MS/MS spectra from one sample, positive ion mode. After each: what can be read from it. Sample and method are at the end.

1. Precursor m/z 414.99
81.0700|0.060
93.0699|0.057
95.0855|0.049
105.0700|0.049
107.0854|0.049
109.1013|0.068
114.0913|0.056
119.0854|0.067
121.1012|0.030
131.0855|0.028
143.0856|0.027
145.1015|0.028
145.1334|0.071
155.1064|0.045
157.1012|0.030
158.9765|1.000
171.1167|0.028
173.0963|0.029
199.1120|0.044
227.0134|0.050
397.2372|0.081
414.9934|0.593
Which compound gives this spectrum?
Small ions: 145.1334 C7H17N2O+, 119.0854 C9H11+, 114.0913 C6H12NO+, 109.1013 C8H13+, 93.0699 C7H9+, 81.0700 C6H9+. RT 570 s.

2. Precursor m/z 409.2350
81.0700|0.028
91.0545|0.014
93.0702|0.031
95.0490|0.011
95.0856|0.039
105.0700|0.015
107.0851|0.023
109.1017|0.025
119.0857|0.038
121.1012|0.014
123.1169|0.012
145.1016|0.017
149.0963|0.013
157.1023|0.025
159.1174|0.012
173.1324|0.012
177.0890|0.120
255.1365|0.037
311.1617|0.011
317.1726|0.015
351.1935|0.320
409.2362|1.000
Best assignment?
Small ions: 119.0857 C9H11+, 109.1017 C8H13+, 107.0851 C8H11+, 95.0856 C7H11+, 93.0702 C7H9+, 81.0700 C6H9+. RT 607 s.

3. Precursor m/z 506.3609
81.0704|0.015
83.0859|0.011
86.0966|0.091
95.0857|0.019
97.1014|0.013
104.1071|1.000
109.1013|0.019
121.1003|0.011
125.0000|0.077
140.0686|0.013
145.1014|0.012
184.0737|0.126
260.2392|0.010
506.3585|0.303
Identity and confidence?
Small ions: 104.1071 C5H14NO+, 86.0966 C5H12N+. Often a marker: 104.1071 (choline); isomers are possible. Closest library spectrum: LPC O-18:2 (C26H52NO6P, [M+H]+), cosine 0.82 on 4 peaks; too weak to name it. RT 613 s.

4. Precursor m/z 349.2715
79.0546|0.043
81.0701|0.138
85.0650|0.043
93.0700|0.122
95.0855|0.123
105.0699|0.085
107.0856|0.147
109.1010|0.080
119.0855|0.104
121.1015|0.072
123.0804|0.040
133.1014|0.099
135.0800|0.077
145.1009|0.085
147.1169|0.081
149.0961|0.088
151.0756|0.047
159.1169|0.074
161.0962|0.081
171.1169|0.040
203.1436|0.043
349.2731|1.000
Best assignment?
Small ions: 149.0961 C10H13O+, 147.1169 C11H15+, 123.0804 C8H11O+, 121.1015 C9H13+, 119.0855 C9H11+, 109.1010 C8H13+, 107.0856 C8H11+, 105.0699 C8H9+, 95.0855 C7H11+, 93.0700 C7H9+, 85.0650 C5H9O+, 81.0701 C6H9+, 79.0546 C6H7+. RT 630 s.

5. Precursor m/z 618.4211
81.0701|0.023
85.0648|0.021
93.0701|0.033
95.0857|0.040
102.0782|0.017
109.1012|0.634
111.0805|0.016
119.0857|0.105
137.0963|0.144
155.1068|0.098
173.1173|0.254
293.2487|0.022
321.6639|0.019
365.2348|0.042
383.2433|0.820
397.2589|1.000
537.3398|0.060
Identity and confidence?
Small ions: 173.1173 C9H17O3+, 155.1068 C9H15O2+, 137.0963 C9H13O+, 119.0857 C9H11+, 109.1012 C8H13+. RT 648 s.

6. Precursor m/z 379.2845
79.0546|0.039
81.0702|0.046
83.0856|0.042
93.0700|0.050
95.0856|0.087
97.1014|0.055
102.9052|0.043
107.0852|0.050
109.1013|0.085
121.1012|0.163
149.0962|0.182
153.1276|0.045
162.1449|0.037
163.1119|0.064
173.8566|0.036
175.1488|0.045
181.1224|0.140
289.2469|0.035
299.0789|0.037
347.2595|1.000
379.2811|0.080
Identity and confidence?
Small ions: 163.1119 C11H15O+, 149.0962 C10H13O+, 121.1012 C9H13+, 109.1013 C8H13+, 97.1014 C7H13+, 95.0856 C7H11+. RT 657 s.

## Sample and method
Source given for the study: environmental samples
Acquired on: Q Exactive
Study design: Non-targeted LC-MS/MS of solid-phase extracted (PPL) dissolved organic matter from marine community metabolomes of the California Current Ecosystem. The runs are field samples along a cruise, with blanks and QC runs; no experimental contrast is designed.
Material: seawater dissolved organic matter
Latitude and longitude as deposited: 34.85 N, 121.44 W
Extract: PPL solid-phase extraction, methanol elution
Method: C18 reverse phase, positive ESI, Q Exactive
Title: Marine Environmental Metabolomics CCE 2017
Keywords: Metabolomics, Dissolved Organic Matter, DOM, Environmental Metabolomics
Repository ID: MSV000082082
